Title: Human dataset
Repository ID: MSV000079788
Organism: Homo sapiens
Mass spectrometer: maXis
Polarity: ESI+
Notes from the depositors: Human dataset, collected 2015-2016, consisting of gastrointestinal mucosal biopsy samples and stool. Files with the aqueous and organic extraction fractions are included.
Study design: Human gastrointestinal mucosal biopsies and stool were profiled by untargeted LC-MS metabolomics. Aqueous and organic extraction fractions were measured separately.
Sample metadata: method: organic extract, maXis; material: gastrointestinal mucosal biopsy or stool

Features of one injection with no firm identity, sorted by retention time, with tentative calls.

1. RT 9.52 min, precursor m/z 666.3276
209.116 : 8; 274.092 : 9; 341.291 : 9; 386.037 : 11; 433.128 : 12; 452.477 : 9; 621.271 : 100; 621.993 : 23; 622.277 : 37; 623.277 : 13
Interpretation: Best ion formula, uncertain: C38H44N5O6+.
Peaks: m/z 621.271 C36H37N4O6+ (C2H7N lost) | m/z 433.128 C26H17N4O3+ | m/z 274.092 C12H12N5O3+ | m/z 209.116 C12H17O3+

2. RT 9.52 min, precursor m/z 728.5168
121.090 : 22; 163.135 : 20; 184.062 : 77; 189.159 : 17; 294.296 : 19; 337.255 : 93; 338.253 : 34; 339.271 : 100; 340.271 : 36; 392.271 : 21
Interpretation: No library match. No confident formula.

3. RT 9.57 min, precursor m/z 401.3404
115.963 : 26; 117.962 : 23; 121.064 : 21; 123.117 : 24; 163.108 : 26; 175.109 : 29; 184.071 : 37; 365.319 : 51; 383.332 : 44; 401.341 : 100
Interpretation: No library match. No confident formula. Precursor loses 2 H2O to 365.319. By mass alone: 123.117 C9H15+.

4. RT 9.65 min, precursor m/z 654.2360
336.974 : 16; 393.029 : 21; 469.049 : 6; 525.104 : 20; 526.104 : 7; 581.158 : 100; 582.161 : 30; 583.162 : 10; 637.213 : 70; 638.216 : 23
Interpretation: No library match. No confident formula.

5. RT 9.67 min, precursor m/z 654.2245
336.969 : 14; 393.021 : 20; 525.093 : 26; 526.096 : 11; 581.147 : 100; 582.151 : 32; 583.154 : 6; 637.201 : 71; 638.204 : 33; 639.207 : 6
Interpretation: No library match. No confident formula.

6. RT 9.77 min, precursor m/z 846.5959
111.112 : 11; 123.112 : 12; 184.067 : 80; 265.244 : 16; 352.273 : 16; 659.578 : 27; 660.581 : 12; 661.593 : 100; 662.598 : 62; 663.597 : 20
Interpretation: Best ion formula, uncertain: C49H85NO8P+.

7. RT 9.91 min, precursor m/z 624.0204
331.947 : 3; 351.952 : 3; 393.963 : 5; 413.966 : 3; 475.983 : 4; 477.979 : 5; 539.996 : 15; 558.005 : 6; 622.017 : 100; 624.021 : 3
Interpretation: Reads as inorganic or metal-containing ion. A better scan would help confirm this.

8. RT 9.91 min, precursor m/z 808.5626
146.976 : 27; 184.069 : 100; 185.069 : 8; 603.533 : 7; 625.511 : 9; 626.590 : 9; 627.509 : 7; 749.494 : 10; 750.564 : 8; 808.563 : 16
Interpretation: Best ion formula, uncertain: C42H83NO11P+. A better scan would help confirm this.

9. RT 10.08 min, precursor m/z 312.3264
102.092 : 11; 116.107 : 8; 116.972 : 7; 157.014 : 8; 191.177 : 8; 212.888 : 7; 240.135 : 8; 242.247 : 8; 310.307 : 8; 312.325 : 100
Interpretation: Best ion formula, uncertain: C20H42NO+. A better scan would help confirm this.

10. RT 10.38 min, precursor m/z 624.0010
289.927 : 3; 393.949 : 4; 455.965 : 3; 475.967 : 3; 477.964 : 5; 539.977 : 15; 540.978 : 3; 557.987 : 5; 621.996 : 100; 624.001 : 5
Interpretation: Reads as inorganic or metal-containing ion.

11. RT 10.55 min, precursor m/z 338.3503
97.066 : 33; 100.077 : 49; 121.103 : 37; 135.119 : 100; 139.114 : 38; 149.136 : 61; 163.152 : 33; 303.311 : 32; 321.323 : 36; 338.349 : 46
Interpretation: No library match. No confident formula. Precursor loses NH3 to 321.323, H2O + NH3 to 303.311.

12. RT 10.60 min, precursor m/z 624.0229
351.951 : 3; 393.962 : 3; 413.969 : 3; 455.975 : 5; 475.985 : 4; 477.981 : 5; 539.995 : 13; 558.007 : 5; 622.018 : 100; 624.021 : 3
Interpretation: Reads as inorganic or metal-containing ion. A better scan would help confirm this.

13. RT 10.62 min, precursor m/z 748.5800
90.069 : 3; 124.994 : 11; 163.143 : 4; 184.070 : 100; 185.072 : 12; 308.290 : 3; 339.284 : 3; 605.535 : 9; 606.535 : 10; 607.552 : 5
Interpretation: Composition C41H83NO8P+; not identified further.

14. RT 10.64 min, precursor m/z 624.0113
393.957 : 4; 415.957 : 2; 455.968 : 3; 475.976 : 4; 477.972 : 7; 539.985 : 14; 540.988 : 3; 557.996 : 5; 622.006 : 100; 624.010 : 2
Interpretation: Reads as inorganic or metal-containing ion.

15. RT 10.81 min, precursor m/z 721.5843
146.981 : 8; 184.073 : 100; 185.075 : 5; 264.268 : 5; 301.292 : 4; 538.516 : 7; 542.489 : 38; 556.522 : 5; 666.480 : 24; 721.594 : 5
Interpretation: Tentatively the lipid PC O-31:1 (C39H78NO7P, [M+NH4]+). A better scan would help confirm this.
Peaks: m/z 542.489 C36H64NO2+ (C3H18NO5P lost) | m/z 538.516 C34H68NO3+ (C5H14NO4P lost) | m/z 264.268 C18H34N+
